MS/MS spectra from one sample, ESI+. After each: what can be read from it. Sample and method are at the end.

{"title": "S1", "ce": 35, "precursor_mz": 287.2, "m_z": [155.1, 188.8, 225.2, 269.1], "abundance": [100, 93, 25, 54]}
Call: Ion formula probably C16H31O4+. A better scan would help confirm this. RT = 747 s

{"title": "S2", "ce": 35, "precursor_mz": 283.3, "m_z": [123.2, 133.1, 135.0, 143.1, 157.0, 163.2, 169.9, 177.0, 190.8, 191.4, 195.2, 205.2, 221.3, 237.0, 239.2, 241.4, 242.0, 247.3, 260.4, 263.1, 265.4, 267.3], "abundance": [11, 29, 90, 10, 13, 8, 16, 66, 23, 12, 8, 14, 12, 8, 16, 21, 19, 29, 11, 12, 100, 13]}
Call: Ion formula probably C18H35O2+. This spectrum alone may not be enough to confirm it. RT = 765 s

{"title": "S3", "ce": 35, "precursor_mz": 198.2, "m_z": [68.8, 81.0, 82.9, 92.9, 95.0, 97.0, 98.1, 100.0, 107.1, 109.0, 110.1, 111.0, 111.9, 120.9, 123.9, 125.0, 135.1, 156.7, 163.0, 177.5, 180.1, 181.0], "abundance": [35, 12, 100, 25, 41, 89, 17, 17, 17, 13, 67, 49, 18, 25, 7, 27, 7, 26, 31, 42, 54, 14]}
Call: Ion formula probably C12H24NO+. This spectrum alone may not be enough to confirm it. RT = 692 s

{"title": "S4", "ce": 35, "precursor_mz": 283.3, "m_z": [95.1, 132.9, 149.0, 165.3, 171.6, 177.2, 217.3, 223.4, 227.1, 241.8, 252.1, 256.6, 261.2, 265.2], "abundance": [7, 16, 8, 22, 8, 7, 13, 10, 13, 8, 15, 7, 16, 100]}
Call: Ion formula probably C18H35O2+. This spectrum alone may not be enough to confirm it. RT = 849 s

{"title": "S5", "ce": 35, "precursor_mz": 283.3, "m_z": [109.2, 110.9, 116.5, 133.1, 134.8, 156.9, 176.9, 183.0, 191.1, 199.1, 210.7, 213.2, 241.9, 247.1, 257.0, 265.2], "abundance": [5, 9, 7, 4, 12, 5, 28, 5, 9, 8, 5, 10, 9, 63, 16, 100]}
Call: Ion formula probably C18H35O2+. This spectrum alone may not be enough to confirm it. RT = 692 s

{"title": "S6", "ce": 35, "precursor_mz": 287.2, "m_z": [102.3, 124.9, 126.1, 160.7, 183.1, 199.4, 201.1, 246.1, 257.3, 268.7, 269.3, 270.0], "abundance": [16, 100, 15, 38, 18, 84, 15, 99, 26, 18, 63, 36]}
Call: Ion formula probably C16H31O4+. A better scan would help confirm this. RT = 749 s

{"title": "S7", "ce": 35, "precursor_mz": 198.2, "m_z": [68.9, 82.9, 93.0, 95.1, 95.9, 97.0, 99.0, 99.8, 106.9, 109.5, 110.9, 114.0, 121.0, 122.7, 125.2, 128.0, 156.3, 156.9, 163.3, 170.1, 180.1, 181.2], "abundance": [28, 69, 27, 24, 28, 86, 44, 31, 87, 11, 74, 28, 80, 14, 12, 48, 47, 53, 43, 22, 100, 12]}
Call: Ion formula probably C12H24NO+. This spectrum alone may not be enough to confirm it. RT = 721 s

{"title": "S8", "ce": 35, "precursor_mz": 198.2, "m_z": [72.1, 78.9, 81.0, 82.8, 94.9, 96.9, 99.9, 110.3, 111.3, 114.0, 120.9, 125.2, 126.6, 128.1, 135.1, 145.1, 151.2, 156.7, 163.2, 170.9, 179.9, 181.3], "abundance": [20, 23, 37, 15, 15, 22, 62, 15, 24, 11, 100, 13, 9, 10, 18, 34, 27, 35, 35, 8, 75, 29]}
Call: Ion formula probably C12H24NO+. This spectrum alone may not be enough to confirm it. RT = 696 s

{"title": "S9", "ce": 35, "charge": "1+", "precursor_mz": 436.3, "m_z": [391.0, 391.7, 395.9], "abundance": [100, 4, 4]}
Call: Ion formula probably C26H46NO4+. This spectrum alone may not be enough to confirm it. RT = 820 s

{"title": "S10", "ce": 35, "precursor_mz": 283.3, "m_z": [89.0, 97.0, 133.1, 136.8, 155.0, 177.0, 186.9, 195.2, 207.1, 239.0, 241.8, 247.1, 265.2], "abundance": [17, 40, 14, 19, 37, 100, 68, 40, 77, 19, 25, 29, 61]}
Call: Ion formula probably C18H35O2+. A better scan would help confirm this. RT = 654 s

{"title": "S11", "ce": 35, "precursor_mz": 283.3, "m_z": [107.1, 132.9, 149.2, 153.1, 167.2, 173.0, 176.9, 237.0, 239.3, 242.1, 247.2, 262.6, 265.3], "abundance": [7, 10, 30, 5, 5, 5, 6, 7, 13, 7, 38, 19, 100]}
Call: Ion formula probably C18H35O2+. This spectrum alone may not be enough to confirm it. RT = 828 s

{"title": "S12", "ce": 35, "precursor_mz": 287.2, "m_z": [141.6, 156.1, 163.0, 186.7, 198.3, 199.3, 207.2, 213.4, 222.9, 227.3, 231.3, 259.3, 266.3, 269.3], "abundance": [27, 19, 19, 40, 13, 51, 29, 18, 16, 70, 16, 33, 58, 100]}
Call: Ion formula probably C16H31O4+. This spectrum alone may not be enough to confirm it. RT = 674 s

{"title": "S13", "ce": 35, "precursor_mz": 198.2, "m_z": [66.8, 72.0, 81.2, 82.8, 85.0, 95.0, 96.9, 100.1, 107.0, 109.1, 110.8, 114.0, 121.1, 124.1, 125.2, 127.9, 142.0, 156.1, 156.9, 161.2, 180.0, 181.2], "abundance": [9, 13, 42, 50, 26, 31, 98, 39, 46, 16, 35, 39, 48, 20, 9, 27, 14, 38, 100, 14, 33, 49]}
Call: Ion formula probably C12H24NO+. This spectrum alone may not be enough to confirm it. The spectrum may be mixed. RT = 667 s

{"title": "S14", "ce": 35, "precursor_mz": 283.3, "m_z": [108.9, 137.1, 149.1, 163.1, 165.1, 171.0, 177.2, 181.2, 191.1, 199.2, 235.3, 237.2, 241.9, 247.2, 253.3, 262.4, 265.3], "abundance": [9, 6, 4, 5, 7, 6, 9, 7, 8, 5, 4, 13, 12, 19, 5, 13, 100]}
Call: Ion formula probably C18H35O2+. This spectrum alone may not be enough to confirm it. RT = 826 s

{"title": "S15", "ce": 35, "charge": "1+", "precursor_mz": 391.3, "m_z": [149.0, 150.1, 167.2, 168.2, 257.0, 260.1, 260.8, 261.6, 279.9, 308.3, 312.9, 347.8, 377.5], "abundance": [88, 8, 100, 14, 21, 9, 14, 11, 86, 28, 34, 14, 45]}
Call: Ion formula probably C24H39O4+. This spectrum alone may not be enough to confirm it. RT = 779 s

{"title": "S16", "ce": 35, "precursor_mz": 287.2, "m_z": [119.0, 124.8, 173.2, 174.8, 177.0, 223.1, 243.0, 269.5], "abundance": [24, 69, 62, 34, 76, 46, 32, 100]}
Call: Ion formula probably C16H31O4+. This spectrum alone may not be enough to confirm it. RT = 813 s

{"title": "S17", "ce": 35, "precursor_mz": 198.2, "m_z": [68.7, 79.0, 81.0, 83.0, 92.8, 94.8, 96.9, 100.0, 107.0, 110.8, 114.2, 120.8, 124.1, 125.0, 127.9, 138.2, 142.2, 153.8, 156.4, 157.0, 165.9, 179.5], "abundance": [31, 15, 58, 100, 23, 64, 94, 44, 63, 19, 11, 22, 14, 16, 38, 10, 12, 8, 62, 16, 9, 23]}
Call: Ion formula probably C12H24NO+. This spectrum alone may not be enough to confirm it. RT = 819 s

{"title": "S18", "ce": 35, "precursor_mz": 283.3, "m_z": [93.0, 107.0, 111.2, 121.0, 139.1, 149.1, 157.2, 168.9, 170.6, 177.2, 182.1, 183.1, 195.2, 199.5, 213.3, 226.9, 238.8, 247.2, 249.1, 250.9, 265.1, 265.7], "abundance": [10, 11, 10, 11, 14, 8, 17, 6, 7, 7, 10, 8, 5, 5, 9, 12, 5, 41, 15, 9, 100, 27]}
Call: Ion formula probably C18H35O2+. This spectrum alone may not be enough to confirm it. RT = 855 s

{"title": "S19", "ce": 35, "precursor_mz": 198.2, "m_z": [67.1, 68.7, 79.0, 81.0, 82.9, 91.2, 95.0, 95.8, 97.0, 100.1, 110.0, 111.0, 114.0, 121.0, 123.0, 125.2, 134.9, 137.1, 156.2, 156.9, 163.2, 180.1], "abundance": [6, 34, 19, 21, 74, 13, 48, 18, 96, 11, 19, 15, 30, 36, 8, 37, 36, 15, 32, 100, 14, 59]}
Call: Ion formula probably C12H24NO+. This spectrum alone may not be enough to confirm it. RT = 644 s

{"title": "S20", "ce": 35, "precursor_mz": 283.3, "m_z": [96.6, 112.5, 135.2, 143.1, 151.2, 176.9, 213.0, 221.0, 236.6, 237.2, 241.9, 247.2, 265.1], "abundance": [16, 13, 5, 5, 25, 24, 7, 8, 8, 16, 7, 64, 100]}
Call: Ion formula probably C18H35O2+. This spectrum alone may not be enough to confirm it. RT = 680 s

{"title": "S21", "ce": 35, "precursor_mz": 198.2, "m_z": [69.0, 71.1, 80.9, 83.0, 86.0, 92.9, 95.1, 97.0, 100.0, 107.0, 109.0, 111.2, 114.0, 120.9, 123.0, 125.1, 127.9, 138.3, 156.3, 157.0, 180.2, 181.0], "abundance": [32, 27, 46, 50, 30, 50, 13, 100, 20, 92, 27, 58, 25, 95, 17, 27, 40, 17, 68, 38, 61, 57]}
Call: Ion formula probably C12H24NO+. This spectrum alone may not be enough to confirm it. RT = 770 s

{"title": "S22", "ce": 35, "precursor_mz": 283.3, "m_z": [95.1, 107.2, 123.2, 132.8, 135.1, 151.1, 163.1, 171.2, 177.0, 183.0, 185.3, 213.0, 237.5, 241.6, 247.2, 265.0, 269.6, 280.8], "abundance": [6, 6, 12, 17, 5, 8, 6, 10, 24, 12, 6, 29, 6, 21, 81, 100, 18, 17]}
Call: Ion formula probably C18H35O2+. This spectrum alone may not be enough to confirm it. RT = 793 s

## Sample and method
Instrument: LTQ-FT (Thermo Fisher Scientific)
Sample: a blank or control run
Dataset: Untargeted metabolome analysis of foods using LC-MS (1)
Repository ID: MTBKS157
